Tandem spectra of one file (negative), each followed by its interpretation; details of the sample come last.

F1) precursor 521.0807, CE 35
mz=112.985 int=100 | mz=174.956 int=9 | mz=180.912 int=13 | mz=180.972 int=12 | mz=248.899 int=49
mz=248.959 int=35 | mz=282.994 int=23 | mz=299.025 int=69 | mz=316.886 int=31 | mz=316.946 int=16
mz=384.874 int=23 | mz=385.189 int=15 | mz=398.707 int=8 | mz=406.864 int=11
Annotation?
Likely inorganic or metal-containing ion. Confidence 0.80. The spectrum may be mixed. Eluted at 2.8 min.

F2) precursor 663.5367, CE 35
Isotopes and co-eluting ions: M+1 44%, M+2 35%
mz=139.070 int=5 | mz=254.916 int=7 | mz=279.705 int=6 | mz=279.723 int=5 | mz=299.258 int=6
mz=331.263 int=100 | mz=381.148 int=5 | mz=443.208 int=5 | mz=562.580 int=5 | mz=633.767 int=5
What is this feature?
Best ion formula, uncertain: C44H71O4-. A better scan would help confirm this. Confidence 0.84. Eluted at 2.8 min.

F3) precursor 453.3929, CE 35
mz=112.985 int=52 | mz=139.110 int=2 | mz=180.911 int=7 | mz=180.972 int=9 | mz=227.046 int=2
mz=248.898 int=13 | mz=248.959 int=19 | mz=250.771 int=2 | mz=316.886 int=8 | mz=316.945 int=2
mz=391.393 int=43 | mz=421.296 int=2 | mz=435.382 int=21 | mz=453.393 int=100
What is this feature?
Mass differences fit H2O to 435.382. Ion C28H53O4-, likely [M-H]- of C28H54O4; structure open. The spectrum may be mixed. Eluted at 2.9 min.

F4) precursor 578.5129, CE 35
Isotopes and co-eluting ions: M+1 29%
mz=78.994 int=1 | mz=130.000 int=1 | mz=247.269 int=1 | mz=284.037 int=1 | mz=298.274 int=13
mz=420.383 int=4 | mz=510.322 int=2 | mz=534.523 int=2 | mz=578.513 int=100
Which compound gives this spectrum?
Mass differences fit CO2 to 534.523. A weak lead: Cer 36:2;O3, C36H69NO4, [M-H]-. Confidence 0.58. Eluted at 2.9 min.

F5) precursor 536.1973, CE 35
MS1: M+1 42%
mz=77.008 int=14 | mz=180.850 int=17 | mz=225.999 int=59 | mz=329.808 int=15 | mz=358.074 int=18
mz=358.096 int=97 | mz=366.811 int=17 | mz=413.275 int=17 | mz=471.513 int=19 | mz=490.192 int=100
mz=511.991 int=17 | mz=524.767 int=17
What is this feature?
Mass differences fit CH2O2 to 490.192. Tentative formulas, best first: C22H34NO14- (49% of fragment height). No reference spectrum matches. Eluted at 3.0 min.

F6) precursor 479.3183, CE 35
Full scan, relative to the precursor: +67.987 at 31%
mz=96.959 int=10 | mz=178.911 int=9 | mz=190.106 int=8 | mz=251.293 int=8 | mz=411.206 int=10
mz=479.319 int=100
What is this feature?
Best ion formula, uncertain: C28H45O6-. What was isolated is the M+2 isotope of that ion. Eluted at 3.0 min.

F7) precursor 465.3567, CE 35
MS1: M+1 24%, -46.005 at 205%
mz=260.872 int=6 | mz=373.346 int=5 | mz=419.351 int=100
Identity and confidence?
Mass differences fit CH2O2 to 419.351. Best ion formula, uncertain: C28H49O5-. Confidence 0.86. Eluted at 3.0 min.

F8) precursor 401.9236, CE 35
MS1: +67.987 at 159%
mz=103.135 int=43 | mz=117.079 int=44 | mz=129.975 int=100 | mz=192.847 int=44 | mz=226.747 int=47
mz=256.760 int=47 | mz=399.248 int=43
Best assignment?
Likely inorganic or metal-containing ion. Confidence 0.65. Eluted at 3.1 min.

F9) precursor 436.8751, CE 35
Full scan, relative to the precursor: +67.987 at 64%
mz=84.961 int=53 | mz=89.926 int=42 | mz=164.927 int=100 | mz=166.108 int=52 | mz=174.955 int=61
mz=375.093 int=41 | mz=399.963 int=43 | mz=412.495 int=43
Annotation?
Likely inorganic or metal-containing ion. Confidence 0.65. Eluted at 3.1 min.

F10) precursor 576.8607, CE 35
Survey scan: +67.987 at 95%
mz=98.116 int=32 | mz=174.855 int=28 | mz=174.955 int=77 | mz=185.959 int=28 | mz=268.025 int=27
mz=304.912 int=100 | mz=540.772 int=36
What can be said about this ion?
Likely inorganic or metal-containing ion. Confidence 0.65. Eluted at 3.1 min.

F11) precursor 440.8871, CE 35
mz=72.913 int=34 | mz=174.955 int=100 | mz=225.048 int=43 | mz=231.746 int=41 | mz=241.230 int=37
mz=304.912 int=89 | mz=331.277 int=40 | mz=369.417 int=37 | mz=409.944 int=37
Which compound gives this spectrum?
Likely inorganic or metal-containing ion. Confidence 0.65. The spectrum may be mixed. Eluted at 3.1 min.

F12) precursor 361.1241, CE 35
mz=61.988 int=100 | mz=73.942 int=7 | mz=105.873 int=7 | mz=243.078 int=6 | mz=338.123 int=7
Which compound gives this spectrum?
Tentative formulas, best first: C14H21N2O9- (61% of fragment height). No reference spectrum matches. Eluted at 3.2 min.

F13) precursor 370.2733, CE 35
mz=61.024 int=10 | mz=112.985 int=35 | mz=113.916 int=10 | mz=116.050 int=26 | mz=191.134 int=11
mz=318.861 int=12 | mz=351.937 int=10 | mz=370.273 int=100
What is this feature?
Best ion formula, uncertain: C24H36NO2-. A better scan would help confirm this. The spectrum may be mixed. Eluted at 3.2 min.

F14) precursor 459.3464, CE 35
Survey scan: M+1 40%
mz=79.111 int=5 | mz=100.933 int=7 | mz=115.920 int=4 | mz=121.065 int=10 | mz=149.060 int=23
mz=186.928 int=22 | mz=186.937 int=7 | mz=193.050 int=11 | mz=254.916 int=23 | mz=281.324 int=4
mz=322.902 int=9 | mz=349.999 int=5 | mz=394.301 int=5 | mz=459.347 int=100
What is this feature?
Composition C29H47O4-; not identified further. Eluted at 3.2 min.

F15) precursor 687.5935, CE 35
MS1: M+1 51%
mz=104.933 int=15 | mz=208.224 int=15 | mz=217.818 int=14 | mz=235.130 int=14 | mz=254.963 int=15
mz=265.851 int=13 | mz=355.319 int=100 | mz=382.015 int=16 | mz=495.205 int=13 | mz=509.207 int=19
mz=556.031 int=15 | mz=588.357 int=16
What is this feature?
Tentative formulas, best first: C44H79O5- (19% of fragment height). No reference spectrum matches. Eluted at 3.2 min.

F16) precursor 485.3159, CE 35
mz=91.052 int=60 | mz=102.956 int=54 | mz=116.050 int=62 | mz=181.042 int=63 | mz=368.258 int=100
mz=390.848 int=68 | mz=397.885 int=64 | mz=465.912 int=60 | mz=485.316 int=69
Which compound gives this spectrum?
Composition C32H41N2O2-; not identified further. A better scan would help confirm this. Eluted at 3.2 min.

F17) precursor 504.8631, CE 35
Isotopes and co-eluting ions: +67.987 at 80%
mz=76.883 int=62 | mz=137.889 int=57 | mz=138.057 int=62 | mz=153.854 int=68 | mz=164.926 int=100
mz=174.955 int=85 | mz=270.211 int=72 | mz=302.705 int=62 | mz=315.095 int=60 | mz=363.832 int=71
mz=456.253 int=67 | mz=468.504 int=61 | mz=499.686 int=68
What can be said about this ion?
Likely inorganic or metal-containing ion. Confidence 0.65. Eluted at 3.2 min.

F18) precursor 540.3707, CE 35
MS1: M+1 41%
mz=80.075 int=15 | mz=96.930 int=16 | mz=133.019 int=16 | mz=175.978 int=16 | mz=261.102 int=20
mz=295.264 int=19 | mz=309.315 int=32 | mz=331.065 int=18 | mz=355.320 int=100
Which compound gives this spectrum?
Tentative formulas, best first: C30H54NO5S- (73% of fragment height). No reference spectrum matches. Eluted at 3.2 min.

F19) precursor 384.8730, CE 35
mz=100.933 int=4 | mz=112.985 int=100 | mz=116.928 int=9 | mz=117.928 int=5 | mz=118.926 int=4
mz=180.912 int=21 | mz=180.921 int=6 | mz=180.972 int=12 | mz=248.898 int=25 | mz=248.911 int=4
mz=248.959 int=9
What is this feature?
Likely inorganic or metal-containing ion. Confidence 0.80. The spectrum may be mixed. Eluted at 3.4 min.

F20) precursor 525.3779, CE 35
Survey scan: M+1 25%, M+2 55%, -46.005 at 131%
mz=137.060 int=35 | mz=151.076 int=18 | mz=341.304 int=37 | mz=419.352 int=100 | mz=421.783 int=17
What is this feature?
Composition C30H53O7-; not identified further. A better scan would help confirm this. Confidence 0.97. Eluted at 3.4 min.

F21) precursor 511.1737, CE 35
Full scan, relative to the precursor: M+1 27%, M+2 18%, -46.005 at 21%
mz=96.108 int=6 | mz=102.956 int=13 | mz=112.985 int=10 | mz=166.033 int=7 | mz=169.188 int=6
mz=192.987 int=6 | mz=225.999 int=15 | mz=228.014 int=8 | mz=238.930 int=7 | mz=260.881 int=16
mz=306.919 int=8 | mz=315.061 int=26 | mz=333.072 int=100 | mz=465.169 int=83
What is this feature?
Mass differences fit CH2O2 to 465.169. Tentative formulas, best first: C27H31N2O4S2- (70% of fragment height). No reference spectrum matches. Eluted at 3.4 min.

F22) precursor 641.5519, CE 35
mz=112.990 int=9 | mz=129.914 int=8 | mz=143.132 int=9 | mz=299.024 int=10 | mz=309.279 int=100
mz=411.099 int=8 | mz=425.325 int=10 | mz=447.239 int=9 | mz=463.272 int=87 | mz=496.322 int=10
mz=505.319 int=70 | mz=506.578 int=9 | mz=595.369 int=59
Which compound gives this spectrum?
Ion C42H73O4-, likely [M-H]- of C42H74O4; structure open. Some main peaks are unassigned, so the spectrum may be mixed. The spectrum may be mixed. Eluted at 3.4 min.

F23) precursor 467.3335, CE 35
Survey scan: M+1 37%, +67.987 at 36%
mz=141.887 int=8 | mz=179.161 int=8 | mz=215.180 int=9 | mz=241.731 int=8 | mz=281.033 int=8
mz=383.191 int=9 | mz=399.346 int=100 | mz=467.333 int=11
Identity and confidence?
Tentatively 2,3-dihydroxytetracosanoic acid, CCCCCCCCCCCCCCCCCCCCCC(O)C(O)C(=O)O or a related isomer (C24H48O4, [M-H+HCOONa]-). Another ion of the same compound would help confirm this. Confidence 0.55. Eluted at 3.4 min.

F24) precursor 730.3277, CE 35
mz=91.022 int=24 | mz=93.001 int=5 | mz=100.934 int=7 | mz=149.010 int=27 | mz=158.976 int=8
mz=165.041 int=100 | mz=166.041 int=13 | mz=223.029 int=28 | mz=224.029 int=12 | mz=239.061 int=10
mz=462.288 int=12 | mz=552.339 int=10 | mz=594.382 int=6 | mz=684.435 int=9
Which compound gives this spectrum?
Tentative formulas, best first: C41H52N3O5S2- (79% of fragment height). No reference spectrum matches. The spectrum may be mixed. Eluted at 3.5 min.

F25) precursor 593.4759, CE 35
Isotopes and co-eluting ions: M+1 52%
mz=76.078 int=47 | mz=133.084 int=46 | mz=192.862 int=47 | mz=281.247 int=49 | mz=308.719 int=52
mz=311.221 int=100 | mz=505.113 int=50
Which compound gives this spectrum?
Composition C36H65O6-; not identified further. A better scan would help confirm this. Some main peaks are unassigned, so the spectrum may be mixed. Eluted at 3.5 min.

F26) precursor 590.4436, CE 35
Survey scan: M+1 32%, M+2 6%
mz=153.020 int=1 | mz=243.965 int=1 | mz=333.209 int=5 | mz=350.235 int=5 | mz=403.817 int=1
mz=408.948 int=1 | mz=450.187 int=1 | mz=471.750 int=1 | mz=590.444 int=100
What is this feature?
Best ion formula, uncertain: C32H64NO6S-. Confidence 0.65. Eluted at 3.5 min.
Chance of each structure for C32H65NO6S [M-H]-: CC(C)CCCCCCCCCCCC(O)C(CS(=O)(=O)O)NC(=O)C(O)CCCCCCCCCCC(C)C (0.39) | CCCCCCCCCCCCCCC(O)C(CS(=O)(=O)O)NC(=O)C(O)CCCCCCCCCCCCC (0.07) | other (0.54)

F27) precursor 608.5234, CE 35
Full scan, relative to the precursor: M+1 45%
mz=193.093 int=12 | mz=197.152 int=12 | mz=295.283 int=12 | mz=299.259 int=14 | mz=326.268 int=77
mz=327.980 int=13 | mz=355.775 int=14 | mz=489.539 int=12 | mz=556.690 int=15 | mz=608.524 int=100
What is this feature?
Tentative formulas, best first: C37H70NO5- (61% of fragment height). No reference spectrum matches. Eluted at 3.6 min.

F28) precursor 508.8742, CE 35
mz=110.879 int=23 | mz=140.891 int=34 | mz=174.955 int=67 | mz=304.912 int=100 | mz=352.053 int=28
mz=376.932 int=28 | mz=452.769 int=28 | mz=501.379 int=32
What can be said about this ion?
Likely inorganic or metal-containing ion. Confidence 0.65. The spectrum may be mixed. Eluted at 3.7 min.

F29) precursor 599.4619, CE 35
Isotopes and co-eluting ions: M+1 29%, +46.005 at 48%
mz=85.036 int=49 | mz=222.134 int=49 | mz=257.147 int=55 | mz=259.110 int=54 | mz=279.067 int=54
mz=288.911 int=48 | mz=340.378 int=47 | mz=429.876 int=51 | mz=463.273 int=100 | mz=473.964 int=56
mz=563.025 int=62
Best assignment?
Composition C36H64NaO5-; not identified further. Another ion of the same compound would help confirm this. Some main peaks are unassigned, so the spectrum may be mixed. Eluted at 3.7 min.

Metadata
Source: Homo sapiens
Acquired on: Obitrap ID-X Tribrid
Study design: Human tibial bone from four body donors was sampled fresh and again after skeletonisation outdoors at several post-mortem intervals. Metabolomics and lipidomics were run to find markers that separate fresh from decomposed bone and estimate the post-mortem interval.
Clinical group: deceased body donor
Decomposition stage: Skeletonised
Material: tibial bone
Method: HILIC, negative ESI, metabolomics
Time: 790 days post-mortem
Project: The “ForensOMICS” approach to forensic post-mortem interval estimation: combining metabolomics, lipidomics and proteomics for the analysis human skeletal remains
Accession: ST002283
